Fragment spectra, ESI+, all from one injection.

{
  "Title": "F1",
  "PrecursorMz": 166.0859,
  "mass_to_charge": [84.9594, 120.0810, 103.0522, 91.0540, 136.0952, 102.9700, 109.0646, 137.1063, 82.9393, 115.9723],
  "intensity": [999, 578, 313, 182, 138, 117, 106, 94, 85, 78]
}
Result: Composition C9H12NO2+; not identified further. A better scan would help confirm this. Some main peaks are unassigned, so the spectrum may be mixed. Observed at 1.0 min.

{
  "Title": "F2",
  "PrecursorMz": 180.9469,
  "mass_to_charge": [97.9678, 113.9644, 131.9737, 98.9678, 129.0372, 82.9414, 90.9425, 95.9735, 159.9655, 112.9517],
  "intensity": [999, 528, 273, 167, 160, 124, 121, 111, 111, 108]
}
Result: Reads as inorganic or metal-containing ion. Confidence 0.65. Observed at 1.4 min.

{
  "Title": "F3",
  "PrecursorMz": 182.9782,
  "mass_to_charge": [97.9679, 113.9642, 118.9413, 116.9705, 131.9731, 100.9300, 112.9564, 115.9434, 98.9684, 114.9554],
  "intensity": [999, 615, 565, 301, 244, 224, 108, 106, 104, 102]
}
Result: Reads as inorganic or metal-containing ion. Confidence 0.65. Observed at 1.6 min.

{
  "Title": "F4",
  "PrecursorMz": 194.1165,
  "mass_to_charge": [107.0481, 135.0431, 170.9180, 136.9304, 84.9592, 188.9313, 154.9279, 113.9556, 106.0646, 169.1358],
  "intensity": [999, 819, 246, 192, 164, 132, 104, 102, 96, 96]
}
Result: Composition C11H16NO2+; not identified further. A better scan would help confirm this. Observed at 1.6 min.

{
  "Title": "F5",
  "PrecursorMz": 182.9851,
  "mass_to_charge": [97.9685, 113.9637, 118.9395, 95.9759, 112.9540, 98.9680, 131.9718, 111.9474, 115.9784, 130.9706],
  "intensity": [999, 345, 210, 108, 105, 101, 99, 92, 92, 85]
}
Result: Reads as inorganic or metal-containing ion. Confidence 0.80. Observed at 1.9 min.

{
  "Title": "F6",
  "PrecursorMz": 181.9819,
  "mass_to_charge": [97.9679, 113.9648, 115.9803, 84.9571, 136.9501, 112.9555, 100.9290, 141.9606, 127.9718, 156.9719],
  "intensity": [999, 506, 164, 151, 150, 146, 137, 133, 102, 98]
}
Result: Reads as inorganic or metal-containing ion. Confidence 0.65. Observed at 2.0 min.

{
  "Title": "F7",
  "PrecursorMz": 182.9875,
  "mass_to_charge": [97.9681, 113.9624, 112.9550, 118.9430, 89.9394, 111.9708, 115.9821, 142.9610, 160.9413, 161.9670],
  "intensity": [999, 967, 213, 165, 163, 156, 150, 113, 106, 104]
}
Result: Reads as inorganic or metal-containing ion. Confidence 0.80. Observed at 2.0 min.

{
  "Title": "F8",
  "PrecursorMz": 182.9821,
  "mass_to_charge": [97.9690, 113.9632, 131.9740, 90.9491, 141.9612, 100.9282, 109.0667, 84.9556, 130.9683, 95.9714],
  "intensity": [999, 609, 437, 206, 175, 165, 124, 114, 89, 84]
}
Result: Reads as inorganic or metal-containing ion. Confidence 0.80. Observed at 2.1 min.

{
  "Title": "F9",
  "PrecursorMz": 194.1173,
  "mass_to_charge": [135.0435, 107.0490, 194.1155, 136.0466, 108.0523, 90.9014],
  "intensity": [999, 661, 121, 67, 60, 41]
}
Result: Composition C11H16NO2+; not identified further. A better scan would help confirm this. Confidence 0.97. Observed at 2.2 min.
Peak formulas, by exact mass: m/z 107.0490 C7H7O+ (loss of C4H9NO); m/z 135.0435 C8H7O2+ (loss of C3H9N); m/z 194.1155 C11H16NO2+ precursor

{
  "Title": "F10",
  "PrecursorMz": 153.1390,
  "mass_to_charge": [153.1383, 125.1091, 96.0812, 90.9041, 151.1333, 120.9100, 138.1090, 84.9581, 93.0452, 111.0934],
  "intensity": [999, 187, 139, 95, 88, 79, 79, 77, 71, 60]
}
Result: Composition C9H17N2+; not identified further. Observed at 2.3 min.

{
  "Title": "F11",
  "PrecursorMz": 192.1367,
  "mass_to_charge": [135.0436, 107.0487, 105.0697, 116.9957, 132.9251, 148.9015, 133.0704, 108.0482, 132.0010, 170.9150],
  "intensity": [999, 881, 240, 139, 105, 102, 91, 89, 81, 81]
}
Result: Low-mass fragments fit 105.0697 C8H9+. Observed at 2.3 min.

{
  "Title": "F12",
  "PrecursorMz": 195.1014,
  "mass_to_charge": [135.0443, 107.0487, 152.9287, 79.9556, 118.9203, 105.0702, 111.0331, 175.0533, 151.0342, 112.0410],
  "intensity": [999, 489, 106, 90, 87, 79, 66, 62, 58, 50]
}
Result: C11H15O3+; most likely C11H14O3 as [M+H]+. No structure assigned. A better scan would help confirm this. Confidence 0.86. Observed at 2.5 min.
Peak formulas, by exact mass: m/z 105.0702 C8H9+ (loss of C3H6O3); m/z 107.0487 C7H7O+ (loss of C4H8O2); m/z 135.0443 C8H7O2+ (loss of C3H8O)

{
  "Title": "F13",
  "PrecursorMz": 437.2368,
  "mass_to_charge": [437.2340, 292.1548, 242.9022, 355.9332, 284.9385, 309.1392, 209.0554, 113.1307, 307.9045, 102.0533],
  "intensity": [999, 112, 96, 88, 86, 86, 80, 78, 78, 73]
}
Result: Composition C19H34N4NaO6+; not identified further. Another ion of the same compound would help confirm this. Observed at 2.5 min.

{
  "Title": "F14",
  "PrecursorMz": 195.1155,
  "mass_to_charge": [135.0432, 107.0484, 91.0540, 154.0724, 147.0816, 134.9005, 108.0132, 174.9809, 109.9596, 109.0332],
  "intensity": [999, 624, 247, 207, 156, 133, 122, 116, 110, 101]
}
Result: Low-mass fragments fit 91.0540 C7H7+. Commonly read as 91.0540 (benzyl or tropylium), though other structures fit. Observed at 2.7 min.

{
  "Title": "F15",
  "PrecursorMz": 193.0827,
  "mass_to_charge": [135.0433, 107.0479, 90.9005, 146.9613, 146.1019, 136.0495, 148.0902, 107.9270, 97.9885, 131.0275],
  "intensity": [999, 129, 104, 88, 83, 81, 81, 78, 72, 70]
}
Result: Best ion formula, uncertain: C9H14NaO3+. Another ion of the same compound would help confirm this. Observed at 2.8 min.

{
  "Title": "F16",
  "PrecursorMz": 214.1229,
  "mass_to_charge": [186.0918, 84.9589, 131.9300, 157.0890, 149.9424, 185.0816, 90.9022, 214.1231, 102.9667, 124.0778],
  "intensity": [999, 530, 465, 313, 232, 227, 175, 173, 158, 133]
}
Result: C14H16NO+; most likely C14H15NO as [M+H]+. No structure assigned. Some main peaks are unassigned, so the spectrum may be mixed. Observed at 2.9 min.

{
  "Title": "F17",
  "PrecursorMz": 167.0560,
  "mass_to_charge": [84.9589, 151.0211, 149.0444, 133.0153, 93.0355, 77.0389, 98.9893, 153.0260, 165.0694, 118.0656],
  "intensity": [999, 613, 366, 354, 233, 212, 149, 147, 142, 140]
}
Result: Best ion formula, uncertain: C5H11O6+. A better scan would help confirm this. Some main peaks are unassigned, so the spectrum may be mixed. Observed at 2.9 min.

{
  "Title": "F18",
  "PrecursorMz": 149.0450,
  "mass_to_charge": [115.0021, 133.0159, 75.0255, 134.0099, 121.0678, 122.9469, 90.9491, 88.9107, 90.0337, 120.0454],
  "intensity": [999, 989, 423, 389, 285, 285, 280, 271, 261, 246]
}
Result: Best ion formula, uncertain: C6H13S2+. A better scan would help confirm this. Some main peaks are unassigned, so the spectrum may be mixed. Observed at 2.9 min.

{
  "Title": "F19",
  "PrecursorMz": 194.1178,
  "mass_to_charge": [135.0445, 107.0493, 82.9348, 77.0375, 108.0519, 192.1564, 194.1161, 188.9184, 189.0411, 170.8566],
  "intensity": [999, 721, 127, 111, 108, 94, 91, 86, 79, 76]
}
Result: Composition C11H16NO2+; not identified further. A better scan would help confirm this. Confidence 0.98. Observed at 3.0 min.
Peak formulas, by exact mass: m/z 107.0493 C7H7O+ (loss of C4H9NO); m/z 135.0445 C8H7O2+ (loss of C3H9N); m/z 194.1161 C11H16NO2+ precursor
Candidates, with the chance of each: (4-carboxyphenyl)methyl-trimethylazanium, C[N+](C)(C)Cc1ccc(C(=O)O)cc1 as [M]+, p=0.13; 2-phenyl-2-(trimethylazaniumyl)acetate, C[N+](C)(C)C(C(=O)[O-])c1ccccc1 as [M+H]+, p=0.03; C[N+](C)(C)CC(=O)c1ccc(O)cc1 as [M]+ (in silico), p=0.03; something else, p=0.81

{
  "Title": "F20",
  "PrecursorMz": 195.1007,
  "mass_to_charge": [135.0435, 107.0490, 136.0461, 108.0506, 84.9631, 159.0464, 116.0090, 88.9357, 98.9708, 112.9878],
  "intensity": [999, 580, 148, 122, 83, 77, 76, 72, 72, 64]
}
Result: C11H15O3+; most likely C11H14O3 as [M+H]+. No structure assigned. A better scan would help confirm this. Confidence 0.86. Observed at 3.1 min.
Peak formulas, by exact mass: m/z 107.0490 C7H7O+ (loss of C4H8O2); m/z 135.0435 C8H7O2+ (loss of C3H8O)

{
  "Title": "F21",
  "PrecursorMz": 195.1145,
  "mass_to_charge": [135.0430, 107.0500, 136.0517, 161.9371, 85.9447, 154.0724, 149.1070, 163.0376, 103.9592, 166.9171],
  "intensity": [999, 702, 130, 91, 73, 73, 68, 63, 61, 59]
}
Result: Low-mass fragments fit 107.0500 C7H7O+. Observed at 3.1 min.

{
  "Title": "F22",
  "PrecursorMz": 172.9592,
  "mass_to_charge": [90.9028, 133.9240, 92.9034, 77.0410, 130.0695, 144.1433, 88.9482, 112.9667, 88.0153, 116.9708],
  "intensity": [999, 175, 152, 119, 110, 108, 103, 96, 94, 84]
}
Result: Reads as inorganic or metal-containing ion. Confidence 0.65. Observed at 3.2 min.

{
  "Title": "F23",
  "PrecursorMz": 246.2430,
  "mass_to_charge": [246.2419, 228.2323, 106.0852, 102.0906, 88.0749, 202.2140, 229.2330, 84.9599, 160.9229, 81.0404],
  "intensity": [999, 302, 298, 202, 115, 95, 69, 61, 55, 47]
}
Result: Composition C14H32NO2+; not identified further. A better scan would help confirm this. Observed at 3.6 min.

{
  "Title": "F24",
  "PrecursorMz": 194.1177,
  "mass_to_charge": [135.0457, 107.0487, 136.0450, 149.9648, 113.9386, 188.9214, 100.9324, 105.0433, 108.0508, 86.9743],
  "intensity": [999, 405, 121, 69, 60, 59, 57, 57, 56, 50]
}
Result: Composition C11H16NO2+; not identified further. A better scan would help confirm this. Some main peaks are unassigned, so the spectrum may be mixed. Observed at 3.6 min.

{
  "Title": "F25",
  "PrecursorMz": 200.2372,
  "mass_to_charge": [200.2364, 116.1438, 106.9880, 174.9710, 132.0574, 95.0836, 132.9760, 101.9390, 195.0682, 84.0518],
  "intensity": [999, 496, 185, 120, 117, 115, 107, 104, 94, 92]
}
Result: Best ion formula, uncertain: C13H30N+. Observed at 3.8 min.

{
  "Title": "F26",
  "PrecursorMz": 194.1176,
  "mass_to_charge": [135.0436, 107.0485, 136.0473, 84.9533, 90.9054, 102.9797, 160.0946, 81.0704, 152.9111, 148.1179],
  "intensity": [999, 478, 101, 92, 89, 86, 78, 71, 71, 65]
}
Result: Composition C11H16NO2+; not identified further. A better scan would help confirm this. Confidence 0.98. Observed at 4.0 min.
Peak formulas, by exact mass: m/z 81.0704 C6H9+; m/z 107.0485 C7H7O+ (loss of C4H9NO); m/z 135.0436 C8H7O2+ (loss of C3H9N)
Candidates, with the chance of each: (4-carboxyphenyl)methyl-trimethylazanium, C[N+](C)(C)Cc1ccc(C(=O)O)cc1 as [M]+, p=0.13; 2-phenyl-2-(trimethylazaniumyl)acetate, C[N+](C)(C)C(C(=O)[O-])c1ccccc1 as [M+H]+, p=0.03; C[N+](C)(C)CC(=O)c1ccc(O)cc1 as [M]+ (in silico), p=0.03; something else, p=0.81

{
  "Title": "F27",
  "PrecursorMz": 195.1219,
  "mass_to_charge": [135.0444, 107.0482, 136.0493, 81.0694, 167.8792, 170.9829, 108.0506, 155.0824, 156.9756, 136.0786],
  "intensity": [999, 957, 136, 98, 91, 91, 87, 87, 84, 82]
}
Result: Best ion formula, uncertain: C11H16NO2+. The selected precursor is its M+1 isotope peak. Confidence 0.69. Observed at 4.1 min.

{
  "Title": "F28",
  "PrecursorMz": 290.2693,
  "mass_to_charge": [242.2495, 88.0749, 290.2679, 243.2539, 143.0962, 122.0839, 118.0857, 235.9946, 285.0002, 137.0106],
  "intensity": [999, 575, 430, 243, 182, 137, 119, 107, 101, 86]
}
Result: Best ion formula, uncertain: C16H36NO3+. Observed at 4.5 min.

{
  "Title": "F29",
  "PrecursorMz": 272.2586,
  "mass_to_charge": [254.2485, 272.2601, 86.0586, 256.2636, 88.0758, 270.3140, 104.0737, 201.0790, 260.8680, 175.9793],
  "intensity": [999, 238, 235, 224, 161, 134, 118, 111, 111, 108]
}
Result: C16H34NO2+; most likely C16H33NO2 as [M+H]+. No structure assigned. Observed at 4.5 min.

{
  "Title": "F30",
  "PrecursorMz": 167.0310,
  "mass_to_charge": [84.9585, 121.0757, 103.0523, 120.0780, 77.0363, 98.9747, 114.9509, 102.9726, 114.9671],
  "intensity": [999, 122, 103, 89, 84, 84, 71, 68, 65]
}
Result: Reads as inorganic or metal-containing ion. Confidence 0.65. Observed at 4.6 min.

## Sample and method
Acquired on: maXis
Study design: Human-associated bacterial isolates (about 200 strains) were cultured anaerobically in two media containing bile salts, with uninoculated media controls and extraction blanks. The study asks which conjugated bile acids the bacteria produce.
Run type: blank
Method: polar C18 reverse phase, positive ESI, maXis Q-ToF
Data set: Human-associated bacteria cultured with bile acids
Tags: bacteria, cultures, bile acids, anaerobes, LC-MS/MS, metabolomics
